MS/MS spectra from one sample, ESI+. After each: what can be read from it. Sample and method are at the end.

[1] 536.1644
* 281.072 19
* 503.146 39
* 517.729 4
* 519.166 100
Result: Reads as siloxane background ion. This scan alone may not settle the call. Elutes at 2419 s.

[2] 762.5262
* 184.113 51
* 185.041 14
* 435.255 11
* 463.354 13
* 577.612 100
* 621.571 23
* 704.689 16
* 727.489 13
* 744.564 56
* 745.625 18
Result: Tentative composition C40H77NO10P+. This ion alone may not settle the call. Much of the strong signal is not assigned to this ion. Elutes at 2424 s.

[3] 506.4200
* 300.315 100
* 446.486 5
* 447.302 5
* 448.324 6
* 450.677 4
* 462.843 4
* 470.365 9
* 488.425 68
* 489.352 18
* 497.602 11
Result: Tentative composition C31H56NO4+. This scan alone may not settle the call. Much of the strong signal is not assigned to this ion. Elutes at 2428 s.

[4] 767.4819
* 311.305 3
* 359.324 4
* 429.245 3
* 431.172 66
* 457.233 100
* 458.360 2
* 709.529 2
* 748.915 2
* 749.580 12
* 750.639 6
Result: Tentative composition C40H73NaO10P+. Elutes at 2429 s.

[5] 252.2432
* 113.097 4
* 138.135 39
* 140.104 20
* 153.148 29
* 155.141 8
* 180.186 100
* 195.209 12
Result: Ion formula C15H30N3+; adduct and structure open. This scan alone may not settle the call. Much of the strong signal is not assigned to this ion. Elutes at 2436 s.

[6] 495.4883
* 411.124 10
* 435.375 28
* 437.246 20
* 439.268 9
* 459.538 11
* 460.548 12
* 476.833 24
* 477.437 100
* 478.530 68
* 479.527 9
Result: Ion formula C31H63N2O2+; adduct and structure open. This scan alone may not settle the call. Much of the strong signal is not assigned to this ion. Elutes at 2445 s.

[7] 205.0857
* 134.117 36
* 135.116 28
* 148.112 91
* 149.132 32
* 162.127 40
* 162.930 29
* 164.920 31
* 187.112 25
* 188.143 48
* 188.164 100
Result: Tentative composition C12H13O3+. This spectrum alone may not be enough to confirm it. Elutes at 2446 s.

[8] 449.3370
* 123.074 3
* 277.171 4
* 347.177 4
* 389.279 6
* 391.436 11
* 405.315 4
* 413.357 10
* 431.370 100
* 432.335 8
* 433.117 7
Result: Tentative composition C26H45N2O4+. This scan alone may not settle the call. Much of the strong signal is not assigned to this ion. Elutes at 2450 s.

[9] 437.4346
* 95.085 47 C7H11+
* 97.101 64 C7H13+
* 109.101 100 C8H13+
* 111.117 69 C8H15+
* 123.117 71 C9H15+
* 125.132 29 C9H17+
* 137.132 47 C10H17+
* 151.148 58 C11H19+
* 165.164 21 C12H21+
* 191.179 17 C14H23+
Result: Ion C29H57O2+, likely [M+H]+ of C29H56O2; structure open. Elutes at 2459 s.

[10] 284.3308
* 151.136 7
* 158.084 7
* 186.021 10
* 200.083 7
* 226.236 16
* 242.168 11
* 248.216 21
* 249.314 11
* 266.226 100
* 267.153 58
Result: Tentative composition C19H42N+. Elutes at 2471 s.

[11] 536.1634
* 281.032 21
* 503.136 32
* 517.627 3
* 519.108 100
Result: Reads as siloxane background ion. This scan alone may not settle the call. Elutes at 2484 s.

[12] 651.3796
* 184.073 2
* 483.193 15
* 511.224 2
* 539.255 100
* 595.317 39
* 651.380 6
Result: Ranked ion formulas (unconfirmed): C39H56O6P+, score 0.51; C28H59O16+, score 0.38. If right, neutral C39H55O6P, [M+H]+. If C39H56O6P+: assigned ions: 595.317 C35H48O6P+, 539.255 C31H40O6P+, 483.193 C27H32O6P+. Losses from the precursor: C4H8 to 595.317. Elutes at 2488 s.

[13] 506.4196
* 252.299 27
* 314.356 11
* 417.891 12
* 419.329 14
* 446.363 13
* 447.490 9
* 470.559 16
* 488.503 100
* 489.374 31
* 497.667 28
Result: Tentative composition C31H56NO4+. This scan alone may not settle the call. Much of the strong signal is not assigned to this ion. Elutes at 2490 s.

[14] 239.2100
* 98.096 12 C6H12N+
* 124.112 15 C8H14N+
* 125.096 13 C8H13O+
* 138.127 12 C9H16N+
* 139.111 17 C9H15O+
* 164.143 14 C11H18N+ (loss of C3H9NO)
* 182.154 69 C11H20NO+ (loss of C3H7N)
* 196.169 24 C12H22NO+ (loss of C2H5N)
* 222.185 25 C14H24NO+ (loss of NH3)
* 239.211 100 C14H27N2O+ precursor
Result: Ion C14H27N2O+, likely [M+H]+ of C14H26N2O; structure open. Elutes at 2491 s.

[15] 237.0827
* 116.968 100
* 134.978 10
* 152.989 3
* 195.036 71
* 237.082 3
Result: Probably not a sample metabolite as such: calcium adduct ion, CaC8H21O3S+. Elutes at 2496 s.

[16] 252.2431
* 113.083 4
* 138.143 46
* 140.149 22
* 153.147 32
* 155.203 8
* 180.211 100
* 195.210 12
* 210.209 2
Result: Ion formula C15H30N3+; adduct and structure open. This scan alone may not settle the call. Much of the strong signal is not assigned to this ion. Elutes at 2498 s.

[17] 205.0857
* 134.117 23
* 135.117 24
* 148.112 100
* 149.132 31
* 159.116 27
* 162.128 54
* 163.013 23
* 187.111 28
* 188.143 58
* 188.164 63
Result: Tentative composition C12H13O3+. This spectrum alone may not be enough to confirm it. Elutes at 2509 s.

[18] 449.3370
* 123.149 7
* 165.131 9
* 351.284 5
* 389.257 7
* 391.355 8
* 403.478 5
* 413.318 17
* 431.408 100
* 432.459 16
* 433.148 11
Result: Tentative composition C26H45N2O4+. This scan alone may not settle the call. Much of the strong signal is not assigned to this ion. Elutes at 2512 s.

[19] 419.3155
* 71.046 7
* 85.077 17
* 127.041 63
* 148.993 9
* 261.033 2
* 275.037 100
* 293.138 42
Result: Tentative composition C26H43O4+. This scan alone may not settle the call. Much of the strong signal is not assigned to this ion. Elutes at 2516 s.

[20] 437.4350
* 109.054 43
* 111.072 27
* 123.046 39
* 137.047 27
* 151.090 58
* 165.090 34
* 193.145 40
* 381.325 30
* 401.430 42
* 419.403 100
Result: Ion formula C29H57O2+; adduct and structure open. This scan alone may not settle the call. Much of the strong signal is not assigned to this ion. Elutes at 2519 s.

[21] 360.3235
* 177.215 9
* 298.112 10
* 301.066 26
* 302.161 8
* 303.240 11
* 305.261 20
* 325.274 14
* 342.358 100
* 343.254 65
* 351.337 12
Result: Ion formula C22H43NNaO+; adduct and structure open. This ion alone may not settle the call. Elutes at 2522 s.

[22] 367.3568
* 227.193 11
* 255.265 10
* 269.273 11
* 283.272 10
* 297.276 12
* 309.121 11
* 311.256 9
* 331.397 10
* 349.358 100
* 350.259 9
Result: Tentative composition C24H47O2+. Much of the strong signal is not assigned to this ion. Elutes at 2527 s.

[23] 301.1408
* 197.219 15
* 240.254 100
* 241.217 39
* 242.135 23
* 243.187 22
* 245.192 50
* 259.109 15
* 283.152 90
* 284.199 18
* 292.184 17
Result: Tentative composition C16H22NaO4+. Much of the strong signal is not assigned to this ion. Elutes at 2530 s.

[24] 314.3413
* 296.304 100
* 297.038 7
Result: Tentative composition C20H44NO+. Elutes at 2533 s.

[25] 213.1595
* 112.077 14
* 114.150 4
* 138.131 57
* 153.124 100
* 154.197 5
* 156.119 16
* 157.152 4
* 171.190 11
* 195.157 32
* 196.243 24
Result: Tentative composition C11H21N2O2+. Much of the strong signal is not assigned to this ion. Elutes at 2535 s.

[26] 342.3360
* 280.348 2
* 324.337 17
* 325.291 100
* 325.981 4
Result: Tentative composition C21H44NO2+. Much of the strong signal is not assigned to this ion. Elutes at 2537 s.

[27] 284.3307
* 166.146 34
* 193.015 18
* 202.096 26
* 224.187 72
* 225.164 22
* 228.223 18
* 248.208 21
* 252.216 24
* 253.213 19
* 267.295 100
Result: Tentative composition C19H42N+. Elutes at 2538 s.

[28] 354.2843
* 103.075 100 C5H11O2+
* 119.070 6 C5H11O3+
* 163.133 7 C8H19O3+
* 284.331 14
Result: Tentative composition C17H40NO6+. Likely class: Organooxygen compounds. Elutes at 2538 s.
Candidates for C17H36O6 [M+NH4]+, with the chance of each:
CCCCOCCOCCOCOCCOCCOCCCC: 0.31
none of these: 0.69

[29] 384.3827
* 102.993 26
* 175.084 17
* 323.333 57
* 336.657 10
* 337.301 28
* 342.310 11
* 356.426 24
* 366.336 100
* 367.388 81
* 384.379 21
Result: Tentative composition C24H50NO2+. Much of the strong signal is not assigned to this ion. Elutes at 2542 s.

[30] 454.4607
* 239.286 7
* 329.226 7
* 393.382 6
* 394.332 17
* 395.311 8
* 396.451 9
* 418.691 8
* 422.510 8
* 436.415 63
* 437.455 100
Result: Tentative composition C29H60NO2+. This scan alone may not settle the call. Elutes at 2547 s.

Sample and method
Sample origin: Homo sapiens
MS platform: LTQ Orbitrap Velos
Preparation in this study: MPLEx chloroform/methanol extraction; lipid (organic) phase analysed by LC-MS/MS on LTQ Orbitrap Velos, positive mode, HSS T3 column.
Time: 0 h
Method: lipidomics, positive mode, LTQ Orbitrap Velos, HSS T3 column
Extract: MPLEx chloroform/methanol, organic phase
Material: primary human airway epithelial cells
Treatment: icMERS-CoV infection
Data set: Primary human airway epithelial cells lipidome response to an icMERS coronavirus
